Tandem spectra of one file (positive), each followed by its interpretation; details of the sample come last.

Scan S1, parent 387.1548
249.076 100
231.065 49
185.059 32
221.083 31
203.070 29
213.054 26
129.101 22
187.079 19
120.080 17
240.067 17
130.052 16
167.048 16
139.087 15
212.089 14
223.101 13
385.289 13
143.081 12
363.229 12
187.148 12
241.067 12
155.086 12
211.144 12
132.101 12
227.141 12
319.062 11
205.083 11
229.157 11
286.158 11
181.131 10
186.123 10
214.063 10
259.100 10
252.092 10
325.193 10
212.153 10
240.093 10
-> By mass alone: 155.086 C12H11+, 143.081 C6H11N2O2+, 120.080 C8H10N+. No formula scored well. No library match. Eluted at 109 s.

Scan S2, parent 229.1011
125.071 100 C6H9N2O+ (loss of C4H8OS)
212.039 62
181.097 45 C9H13N2O2+ (loss of CH4S)
158.027 41 C6H8NO2S+ (loss of C4H9N)
158.097 33
143.073 26 C10H9N+•
153.102 20 C8H13N2O+ (loss of C2H4OS)
168.082 15
108.042 10
130.064 9 C9H8N+ (loss of CH9NO2S)
84.046 8
157.089 8
146.060 8 C9H8NO+ (loss of CH9NOS)
182.099 8
126.072 8
213.041 7
114.092 7
84.081 7 C5H10N+ (loss of C5H7NO2S)
170.068 7
136.115 6
114.053 6
86.059 6 C4H8NO+ (loss of C6H9NOS)
227.139 6
112.041 5
159.098 5
118.063 5
154.066 5
159.028 5
203.073 5
144.078 4
156.082 4
142.064 4 C10H8N+ (loss of H9NO2S)
199.140 4
209.138 4
109.047 4
136.023 4
-> Ion C10H17N2O2S+, likely [M+H]+ of C10H16N2O2S; structure open. A better scan would help confirm this. Eluted at 115 s.
Candidates for C10H16N2O2S [M+H]+, with the chance of each: cyclo(methionylpropyl), CSCCC1NC(=O)C2CCCN2C1=O: 0.43 | none of these: 0.57

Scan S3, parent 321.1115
289.104 100
271.094 95 C8H19N2O6S+ (loss of C4H2)
299.089 81
150.057 74 C5H12NO2S+ (loss of C7H9NO4)
253.086 69 C8H17N2O5S+ (loss of C4H4O)
104.054 60
171.076 55 C7H11N2O3+ (loss of C5H10O3S)
133.032 51 C5H9O2S+ (loss of C7H12N2O4)
317.101 44
172.059 36 C7H10NO4+ (loss of C5H11NO2S)
120.080 35 C8H10N+
281.078 35 C9H17N2O6S+ (loss of C3H4)
235.074 31 C8H15N2O4S+ (loss of C4H6O2)
272.098 29
110.071 28
318.101 27
300.094 25
211.147 25
129.106 24
138.022 24 C3H8NO3S+ (loss of C9H13NO3)
249.073 22
136.042 21 C4H10NO2S+ (loss of C8H11NO4)
84.957 21
229.046 21 C8H9N2O6+ (loss of C4H12S)
154.049 20 C7H8NO3+ (loss of C5H13NO3S)
154.075 20
159.093 20
243.102 20
148.063 19 C8H8N2O+•
204.072 19 C11H12N2S+•
161.980 18
125.071 18 C6H9N2O+ (loss of C6H12O5S)
254.091 18
287.063 18
150.990 18
217.087 17
-> Ion C12H21N2O6S+, likely [M+H]+ of C12H20N2O6S; structure open. A better scan would help confirm this. Eluted at 96 s.

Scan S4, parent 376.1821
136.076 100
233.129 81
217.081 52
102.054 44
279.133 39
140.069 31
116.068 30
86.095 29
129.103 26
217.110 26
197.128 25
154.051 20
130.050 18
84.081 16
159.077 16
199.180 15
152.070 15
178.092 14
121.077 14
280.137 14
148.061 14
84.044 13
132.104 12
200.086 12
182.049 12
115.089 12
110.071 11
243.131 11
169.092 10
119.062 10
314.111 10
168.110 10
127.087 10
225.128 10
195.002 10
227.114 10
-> By mass alone: 154.051 C7H8NO3+, 136.076 C8H10NO+, 130.050 C5H8NO3+, 129.103 C6H13N2O+, 102.054 C4H8NO2+, 86.095 C5H12N+, 84.081 C5H10N+, 84.044 C4H6NO+. No formula scored well. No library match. Eluted at 67 s.

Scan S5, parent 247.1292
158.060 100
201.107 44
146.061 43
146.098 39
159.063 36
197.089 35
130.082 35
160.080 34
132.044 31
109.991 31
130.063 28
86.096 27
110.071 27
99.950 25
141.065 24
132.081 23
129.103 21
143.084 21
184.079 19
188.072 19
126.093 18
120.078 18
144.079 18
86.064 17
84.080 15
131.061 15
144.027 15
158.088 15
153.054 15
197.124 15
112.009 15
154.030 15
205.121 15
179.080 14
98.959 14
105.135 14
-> Composition C10H19N2O5+; not identified further. A better scan would help confirm this. Eluted at 56 s.

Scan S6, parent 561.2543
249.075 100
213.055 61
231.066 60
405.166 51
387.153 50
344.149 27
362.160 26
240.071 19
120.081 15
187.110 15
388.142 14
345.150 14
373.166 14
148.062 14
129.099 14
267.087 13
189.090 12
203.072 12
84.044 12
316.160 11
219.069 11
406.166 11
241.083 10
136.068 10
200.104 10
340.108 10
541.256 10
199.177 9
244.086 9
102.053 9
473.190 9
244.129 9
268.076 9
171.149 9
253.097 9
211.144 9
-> By mass alone: 120.081 C8H10N+, 84.044 C4H6NO+. No formula scored well. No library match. Eluted at 112 s.

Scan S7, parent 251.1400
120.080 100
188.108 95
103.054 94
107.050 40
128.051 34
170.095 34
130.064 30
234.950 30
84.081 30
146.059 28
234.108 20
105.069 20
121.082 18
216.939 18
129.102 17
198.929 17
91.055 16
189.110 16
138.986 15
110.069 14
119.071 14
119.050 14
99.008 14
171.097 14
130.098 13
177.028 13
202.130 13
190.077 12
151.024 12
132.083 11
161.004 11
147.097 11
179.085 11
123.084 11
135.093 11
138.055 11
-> Composition C13H19N2O3+; not identified further. A better scan would help confirm this. Eluted at 80 s.

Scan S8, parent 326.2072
229.155 100 C11H21N2O3+ (loss of C5H7NO)
86.095 27
136.073 21
120.084 18
98.059 17 C5H8NO+
146.062 16
84.044 15 C4H6NO+
107.048 15 C5H5N3+•
112.086 15 C5H10N3+
207.053 13
132.080 12 C9H10N+ (loss of C7H18N2O4)
110.068 12
119.050 12 C8H7O+
183.151 11
326.210 11 C16H28N3O4+ (precursor)
230.161 11
152.055 11
283.126 11
151.044 11
232.087 11
213.124 10 C10H17N2O3+ (loss of C6H11NO)
81.072 10
154.053 10
278.099 10
91.053 9 C7H7+
114.848 9
197.091 9 C9H13N2O3+ (loss of C7H15NO)
161.083 9
213.054 9
317.200 9
196.071 8 C8H10N3O3+ (loss of C8H18O)
103.018 8
120.044 8 C7H6NO+
135.069 8
137.085 8
190.995 8
-> Ion C16H28N3O4+, likely [M+H]+ of C16H27N3O4; structure open. A better scan would help confirm this. Eluted at 111 s.
Candidates for C16H27N3O4 [M+H]+, with the chance of each: Pro-Pro-Ile, CCC(C)C(NC(=O)C1CCCN1C(=O)C1CCCN1)C(=O)O: 0.15 | Pro-Pro-Leu, CC(C)CC(NC(=O)C1CCCN1C(=O)C1CCCN1)C(=O)O: 0.14 | CC(C)C(NC(=O)C1CCN(C(=O)C2CCCN2)CC1)C(=O)O: 0.06 | none of these: 0.65

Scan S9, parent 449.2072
172.116 100 C9H18NS+
178.073 85 C9H10N2O2+•
217.136 77 C10H21N2OS+
104.051 45
129.101 41
130.064 37 C9H8N+
205.083 24 C7H13N2O5+
120.080 22 C8H10N+
245.129 21 C14H17N2O2+
165.065 20
245.081 20
173.091 20 C7H13N2O3+
86.095 19
449.206 19 C18H33N4O7S+ (precursor)
159.092 17 C10H11N2+
140.002 17
170.045 16 C7H8NO4+
171.077 16 C7H11N2O3+
226.114 16 C11H18N2OS+•
333.053 16
112.084 15
173.122 15
236.110 15 C13H18NOS+
115.083 14
185.163 14
200.073 14 C9H14NO2S+
159.075 14
328.158 13 C16H26NO4S+ (loss of C2H7N3O3)
84.083 13
132.076 13 C4H10N3O2+
174.109 13
159.111 13
197.128 13 C10H17N2O2+
251.127 13 C14H19O4+ (loss of C4H14N4O3S)
127.088 12
243.107 12
-> Ion C18H33N4O7S+, likely [M+H]+ of C18H32N4O7S; structure open. Likely class: Carboxylic acids and derivatives. A better scan would help confirm this. Eluted at 101 s.
Candidates for C18H32N4O7S [M+H]+, with the chance of each: CSCCC(NC(=O)C(NC(=O)C(N)C(C)O)C(C)O)C(=O)N1CCCC1C(=O)O: 0.47 | none of these: 0.53

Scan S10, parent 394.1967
120.080 100 C8H10N+
219.148 27 C13H19N2O+ (loss of C6H9NO5)
136.075 11 C8H10NO+
129.102 11 C6H13N2O+
148.060 10 C5H10NO4+
121.083 10
295.126 9
116.070 7 C5H10NO2+
231.137 7 C15H19O2+ (loss of C4H9N3O4)
216.125 6
102.055 6 C4H8NO2+
283.106 6 C16H15N2O3+ (loss of C3H13NO3)
261.122 6 C14H17N2O3+ (loss of C5H11NO3)
120.109 6
130.048 5
231.077 5 C12H11N2O3+ (loss of C7H17NO3)
110.068 5
349.055 5
132.102 5 C6H14NO2+
97.028 5 C5H5O2+
309.182 5
150.090 5
86.094 4
201.122 4
247.137 4
166.090 4
249.158 4
153.065 4
169.098 4
170.097 4
197.128 4
167.085 4
185.025 4
299.093 4
147.047 4
264.059 4
-> Ion C19H28N3O6+, likely [M+H]+ of C19H27N3O6; structure open. Eluted at 86 s.
Candidates for C19H27N3O6 [M+H]+, with the chance of each: Val-Phe-Glu, CC(C)C(N)C(=O)NC(Cc1ccccc1)C(=O)NC(CCC(=O)O)C(=O)O: 0.21 | Phe-Val-Glu, CC(C)C(NC(=O)C(N)Cc1ccccc1)C(=O)NC(CCC(=O)O)C(=O)O: 0.04 | none of these: 0.75

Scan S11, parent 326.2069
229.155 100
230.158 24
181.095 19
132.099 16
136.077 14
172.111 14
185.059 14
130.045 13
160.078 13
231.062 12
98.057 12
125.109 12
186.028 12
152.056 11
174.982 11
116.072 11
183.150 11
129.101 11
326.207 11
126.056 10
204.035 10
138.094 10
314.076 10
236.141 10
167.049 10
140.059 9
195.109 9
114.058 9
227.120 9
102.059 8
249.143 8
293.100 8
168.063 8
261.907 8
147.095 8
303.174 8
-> Composition C16H28N3O4+; not identified further. A better scan would help confirm this. Eluted at 110 s.

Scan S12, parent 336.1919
129.102 100 C6H13N2O+
120.081 63 C8H10N+
84.080 30 C5H10N+
189.120 25
143.044 15
207.109 13
165.065 13 C8H9N2O2+ (loss of C9H17NO2)
168.056 13 C10H6N3+ (loss of C7H20O4)
174.047 13
193.014 13
228.144 12
331.139 12
227.136 12
126.091 12 C7H12NO+
157.049 11 C7H9O4+ (loss of C10H17N3)
189.069 11 C15H9+ (loss of C2H17N3O4)
197.065 11
154.079 11
112.013 10 C3H2N3O2+
112.077 10
103.058 10
136.075 10 C8H10NO+
107.062 10
153.102 10 C8H13N2O+ (loss of C9H13NO3)
203.071 10 C12H11O3+ (loss of C5H15N3O)
242.065 10
261.026 9
213.052 9
130.048 9
93.071 9 C7H9+
113.049 9
227.084 9
82.065 9 C5H8N+
154.108 8
187.083 8
129.077 8
-> Ion C17H26N3O4+, likely [M+H]+ of C17H25N3O4; structure open. Eluted at 119 s.
Candidates for C17H25N3O4 [M+H]+, with the chance of each: CC(=O)NC(Cc1ccccc1)C(=O)NC(CCCCN)C(=O)O: 0.13 | CC(=O)NCCCCC(NC(=O)C(N)Cc1ccccc1)C(=O)O (in silico): 0.05 | none of these: 0.82

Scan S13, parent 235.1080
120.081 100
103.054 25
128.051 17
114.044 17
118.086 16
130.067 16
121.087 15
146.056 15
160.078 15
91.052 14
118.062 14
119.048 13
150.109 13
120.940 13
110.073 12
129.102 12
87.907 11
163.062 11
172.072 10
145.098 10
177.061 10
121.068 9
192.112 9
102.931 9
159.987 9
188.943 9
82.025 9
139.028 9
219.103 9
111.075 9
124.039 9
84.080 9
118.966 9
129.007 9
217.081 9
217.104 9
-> Ion C12H15N2O3+, likely [M+H]+ of C12H14N2O3; structure open. Eluted at 66 s.

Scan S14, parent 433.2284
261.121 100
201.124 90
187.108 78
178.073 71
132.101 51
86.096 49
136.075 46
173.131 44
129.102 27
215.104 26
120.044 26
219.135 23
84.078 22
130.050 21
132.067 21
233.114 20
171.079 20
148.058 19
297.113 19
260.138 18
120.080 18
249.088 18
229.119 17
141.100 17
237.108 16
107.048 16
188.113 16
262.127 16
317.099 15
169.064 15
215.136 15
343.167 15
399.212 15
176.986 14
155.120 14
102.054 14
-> By mass alone: 130.050 C5H8NO3+, 129.102 C6H13N2O+, 120.080 C8H10N+, 102.054 C4H8NO2+, 86.096 C5H12N+. No formula scored well. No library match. Eluted at 98 s.

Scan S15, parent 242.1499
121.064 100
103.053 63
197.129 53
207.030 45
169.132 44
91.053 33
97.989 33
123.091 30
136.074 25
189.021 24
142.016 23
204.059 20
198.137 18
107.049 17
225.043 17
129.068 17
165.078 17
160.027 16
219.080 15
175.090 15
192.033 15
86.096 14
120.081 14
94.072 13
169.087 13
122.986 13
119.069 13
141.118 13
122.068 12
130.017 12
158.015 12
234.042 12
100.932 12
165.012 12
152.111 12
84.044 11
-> Precursor loses CH3NO to 197.129. By mass alone: 123.091 C7H11N2+, 120.081 C8H10N+, 119.069 C5H11O3+, 103.053 C8H7+, 91.053 C7H7+, 86.096 C5H12N+, 84.044 C4H6NO+. No formula scored well. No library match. Eluted at 69 s.

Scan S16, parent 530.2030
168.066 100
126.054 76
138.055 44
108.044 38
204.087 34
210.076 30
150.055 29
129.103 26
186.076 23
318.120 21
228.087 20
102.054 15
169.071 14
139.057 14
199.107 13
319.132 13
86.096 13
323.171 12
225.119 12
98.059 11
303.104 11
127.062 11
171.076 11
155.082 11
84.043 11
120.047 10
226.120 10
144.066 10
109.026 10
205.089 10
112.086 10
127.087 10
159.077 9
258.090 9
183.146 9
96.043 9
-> By mass alone: 168.066 C8H10NO3+, 144.066 C6H10NO3+, 129.103 C6H13N2O+, 127.087 C6H11N2O+, 112.086 C5H10N3+, 86.096 C5H12N+. No formula scored well. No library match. Eluted at 120 s.

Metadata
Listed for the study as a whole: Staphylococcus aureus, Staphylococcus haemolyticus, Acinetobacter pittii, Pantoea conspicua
MS platform: maXis
Study design: Bacterial isolates from the International Space Station were extracted with 50% methanol and profiled by C18 LC-MS/MS in positive mode. The study pairs metabolomic data with metagenomes of each isolate. Runs include isolate samples, solvent and resuspension buffer blanks.
Material: bacterial isolate extract
Method: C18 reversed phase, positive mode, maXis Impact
Extract: 50% methanol
Data set: Metabolome vs Metagenome Project
